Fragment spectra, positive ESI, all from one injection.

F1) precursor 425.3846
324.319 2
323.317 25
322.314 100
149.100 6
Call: Tentative formulas, best first: C24H49N4O2+ (56% of fragment height). tR 6.8 min.

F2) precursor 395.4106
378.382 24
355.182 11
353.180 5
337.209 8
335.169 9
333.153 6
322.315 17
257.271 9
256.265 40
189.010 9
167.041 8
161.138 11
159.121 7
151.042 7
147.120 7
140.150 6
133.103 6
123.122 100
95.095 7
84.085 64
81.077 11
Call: Mass differences fit NH3 to 378.382. Fragments with one fitting formula: 133.103 C10H13+. tR 6.9 min.

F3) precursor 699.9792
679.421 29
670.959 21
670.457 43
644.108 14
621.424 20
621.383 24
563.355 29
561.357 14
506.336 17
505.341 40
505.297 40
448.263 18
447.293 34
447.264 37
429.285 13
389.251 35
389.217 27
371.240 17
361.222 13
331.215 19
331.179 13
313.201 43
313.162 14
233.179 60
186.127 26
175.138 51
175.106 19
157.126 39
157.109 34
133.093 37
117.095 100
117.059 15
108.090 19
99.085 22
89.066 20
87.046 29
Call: Not annotated. tR 8.7 min.

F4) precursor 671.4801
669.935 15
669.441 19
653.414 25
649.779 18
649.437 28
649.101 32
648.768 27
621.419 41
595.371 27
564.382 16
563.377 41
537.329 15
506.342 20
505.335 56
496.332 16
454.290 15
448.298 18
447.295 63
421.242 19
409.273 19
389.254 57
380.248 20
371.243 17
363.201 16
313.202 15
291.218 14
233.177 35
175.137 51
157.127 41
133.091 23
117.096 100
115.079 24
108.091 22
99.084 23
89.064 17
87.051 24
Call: Best ion formula, uncertain: C35H68NaO10+. This spectrum alone may not be enough to confirm it. Some main peaks are unassigned, so the spectrum may be mixed. tR 9.9 min.

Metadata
Mass spectrometer: impact
Study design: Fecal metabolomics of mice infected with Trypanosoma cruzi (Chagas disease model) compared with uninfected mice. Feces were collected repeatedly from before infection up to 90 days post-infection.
Method: LC-MS C18 positive ESI, maXis Impact
Run type: pooled QC
Keywords: Chagas, fecal, Trypanosoma cruzi
